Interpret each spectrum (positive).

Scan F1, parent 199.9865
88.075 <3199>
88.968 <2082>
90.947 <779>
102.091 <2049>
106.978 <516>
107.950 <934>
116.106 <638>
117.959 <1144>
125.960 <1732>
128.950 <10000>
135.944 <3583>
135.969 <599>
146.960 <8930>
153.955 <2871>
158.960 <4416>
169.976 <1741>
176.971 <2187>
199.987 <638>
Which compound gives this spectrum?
Likely inorganic or metal-containing ion. (p = 0.80). It comes off at 595 s.

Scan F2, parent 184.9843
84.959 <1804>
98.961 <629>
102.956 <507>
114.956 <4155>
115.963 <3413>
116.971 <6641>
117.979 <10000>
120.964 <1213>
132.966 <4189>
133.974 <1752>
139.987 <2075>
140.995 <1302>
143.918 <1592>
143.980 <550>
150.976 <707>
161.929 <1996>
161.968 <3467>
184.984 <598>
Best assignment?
Likely inorganic or metal-containing ion. (p = 0.80). It comes off at 595 s.

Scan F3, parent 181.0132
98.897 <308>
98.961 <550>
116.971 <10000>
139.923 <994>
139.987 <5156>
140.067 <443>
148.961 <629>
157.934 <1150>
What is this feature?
Likely inorganic or metal-containing ion. (p = 0.80). It comes off at 596 s.

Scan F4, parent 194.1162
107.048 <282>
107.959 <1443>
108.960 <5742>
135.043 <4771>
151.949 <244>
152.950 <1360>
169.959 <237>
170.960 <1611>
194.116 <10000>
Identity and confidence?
Composition C11H16NO2+; not identified further. It comes off at 596 s.

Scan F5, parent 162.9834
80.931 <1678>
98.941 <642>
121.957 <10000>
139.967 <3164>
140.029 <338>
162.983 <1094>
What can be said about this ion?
Likely inorganic or metal-containing ion. (p = 0.80). It comes off at 596 s.

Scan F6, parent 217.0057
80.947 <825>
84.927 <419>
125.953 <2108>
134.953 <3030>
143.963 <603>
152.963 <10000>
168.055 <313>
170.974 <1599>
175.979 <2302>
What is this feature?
Likely inorganic or metal-containing ion. (p = 0.80). It comes off at 596 s.

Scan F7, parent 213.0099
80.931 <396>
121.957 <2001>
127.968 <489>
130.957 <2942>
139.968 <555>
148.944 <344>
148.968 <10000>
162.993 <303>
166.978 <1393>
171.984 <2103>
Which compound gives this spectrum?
Likely inorganic or metal-containing ion. (p = 0.80). It comes off at 598 s.

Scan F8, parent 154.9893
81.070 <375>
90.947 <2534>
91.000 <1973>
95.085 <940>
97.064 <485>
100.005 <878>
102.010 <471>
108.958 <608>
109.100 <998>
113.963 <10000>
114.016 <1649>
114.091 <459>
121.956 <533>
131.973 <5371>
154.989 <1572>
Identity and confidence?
Reads as iron adduct ion (FeC4H7N2O+). (p = 0.92). It comes off at 599 s.

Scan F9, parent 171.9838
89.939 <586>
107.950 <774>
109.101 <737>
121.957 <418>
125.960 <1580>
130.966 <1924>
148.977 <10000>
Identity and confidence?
Likely inorganic or metal-containing ion. (p = 0.80). It comes off at 600 s.

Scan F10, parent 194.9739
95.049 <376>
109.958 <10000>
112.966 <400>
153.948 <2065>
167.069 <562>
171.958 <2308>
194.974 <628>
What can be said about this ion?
Likely inorganic or metal-containing ion. (p = 0.80). It comes off at 600 s.

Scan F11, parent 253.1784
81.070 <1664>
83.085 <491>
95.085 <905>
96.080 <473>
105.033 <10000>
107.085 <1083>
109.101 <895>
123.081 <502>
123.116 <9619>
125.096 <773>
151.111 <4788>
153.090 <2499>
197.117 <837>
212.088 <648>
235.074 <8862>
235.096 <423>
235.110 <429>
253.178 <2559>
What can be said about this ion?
C15H25O3+; most likely C15H24O3 as [M+H]+. No structure assigned. Class: Prenol lipids. (p = 0.84). It comes off at 600 s.
Peak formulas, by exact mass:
81.070 C6H9+
83.085 C6H11+
95.085 C7H11+
105.033 C7H5O+
107.085 C8H11+
109.101 C8H13+
123.081 C8H11O+
123.116 C9H15+
125.096 C8H13O+
151.111 C10H15O+
153.090 C9H13O2+
197.117 C11H17O3+ (loss of C4H8)
253.178 C15H25O3+ (precursor)

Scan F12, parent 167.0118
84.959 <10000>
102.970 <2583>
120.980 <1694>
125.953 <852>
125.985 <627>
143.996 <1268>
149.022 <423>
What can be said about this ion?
Likely inorganic or metal-containing ion. (p = 0.80). It comes off at 601 s.

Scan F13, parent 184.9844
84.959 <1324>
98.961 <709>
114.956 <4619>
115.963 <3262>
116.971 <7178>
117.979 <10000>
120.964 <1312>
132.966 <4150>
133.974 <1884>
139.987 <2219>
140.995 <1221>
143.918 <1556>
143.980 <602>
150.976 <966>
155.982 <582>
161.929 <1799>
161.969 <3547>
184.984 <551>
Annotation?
Likely inorganic or metal-containing ion. (p = 0.80). It comes off at 601 s.

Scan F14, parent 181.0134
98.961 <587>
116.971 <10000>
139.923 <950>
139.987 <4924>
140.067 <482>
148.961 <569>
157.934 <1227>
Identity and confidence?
Likely inorganic or metal-containing ion. (p = 0.80). It comes off at 602 s.

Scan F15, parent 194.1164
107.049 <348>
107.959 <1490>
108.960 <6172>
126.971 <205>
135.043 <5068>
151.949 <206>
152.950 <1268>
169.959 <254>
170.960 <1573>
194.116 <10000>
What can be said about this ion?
Composition C11H16NO2+; not identified further. It comes off at 602 s.

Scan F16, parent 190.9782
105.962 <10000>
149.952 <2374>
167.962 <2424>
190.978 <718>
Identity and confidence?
Likely inorganic or metal-containing ion. (p = 0.80). It comes off at 603 s.

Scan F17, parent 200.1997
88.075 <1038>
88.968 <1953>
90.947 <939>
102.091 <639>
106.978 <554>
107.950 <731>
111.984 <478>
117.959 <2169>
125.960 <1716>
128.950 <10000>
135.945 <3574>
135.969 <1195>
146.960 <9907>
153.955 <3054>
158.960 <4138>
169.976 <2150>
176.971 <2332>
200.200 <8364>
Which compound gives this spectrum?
Best ion formula, uncertain: C12H26NO+. Some main peaks are unassigned, so the spectrum may be mixed. It comes off at 604 s.

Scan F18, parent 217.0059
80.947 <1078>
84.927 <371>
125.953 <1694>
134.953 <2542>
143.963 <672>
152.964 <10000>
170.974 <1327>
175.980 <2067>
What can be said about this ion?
Likely inorganic or metal-containing ion. (p = 0.80). It comes off at 604 s.

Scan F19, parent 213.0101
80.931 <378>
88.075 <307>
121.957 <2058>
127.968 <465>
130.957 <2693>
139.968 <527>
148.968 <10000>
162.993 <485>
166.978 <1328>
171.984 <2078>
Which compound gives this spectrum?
Likely inorganic or metal-containing ion. (p = 0.80). It comes off at 605 s.

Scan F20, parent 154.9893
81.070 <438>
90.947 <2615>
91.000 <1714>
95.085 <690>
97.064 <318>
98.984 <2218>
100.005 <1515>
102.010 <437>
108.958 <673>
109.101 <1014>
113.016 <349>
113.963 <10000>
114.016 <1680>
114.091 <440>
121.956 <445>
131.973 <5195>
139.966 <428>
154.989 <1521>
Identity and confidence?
Reads as iron adduct ion (FeC4H7N2O+). (p = 0.92). It comes off at 605 s.

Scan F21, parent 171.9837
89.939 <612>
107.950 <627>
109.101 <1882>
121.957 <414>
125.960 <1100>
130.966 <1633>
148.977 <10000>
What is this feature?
Likely inorganic or metal-containing ion. (p = 0.80). It comes off at 606 s.

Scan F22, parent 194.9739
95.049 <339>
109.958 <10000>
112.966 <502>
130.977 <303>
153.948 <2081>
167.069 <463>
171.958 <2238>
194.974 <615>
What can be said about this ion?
Likely inorganic or metal-containing ion. (p = 0.80). It comes off at 606 s.

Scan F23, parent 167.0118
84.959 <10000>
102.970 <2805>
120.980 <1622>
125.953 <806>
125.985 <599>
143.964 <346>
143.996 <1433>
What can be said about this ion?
Likely inorganic or metal-containing ion. (p = 0.80). It comes off at 607 s.

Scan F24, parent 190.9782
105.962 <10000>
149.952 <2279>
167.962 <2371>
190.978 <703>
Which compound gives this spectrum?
Likely inorganic or metal-containing ion. (p = 0.80). It comes off at 610 s.

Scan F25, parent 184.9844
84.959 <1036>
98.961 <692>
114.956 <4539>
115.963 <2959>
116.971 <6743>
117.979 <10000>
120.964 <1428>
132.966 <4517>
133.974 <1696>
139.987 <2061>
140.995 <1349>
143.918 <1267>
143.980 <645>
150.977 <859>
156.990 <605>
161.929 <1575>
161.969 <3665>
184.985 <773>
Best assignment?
Likely inorganic or metal-containing ion. (p = 0.80). It comes off at 610 s.

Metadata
Acquired on: Q Exactive
Run details: run type: blank
Study: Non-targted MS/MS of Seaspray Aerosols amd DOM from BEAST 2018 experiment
Keywords: DOM, Seaspray, Aerosol
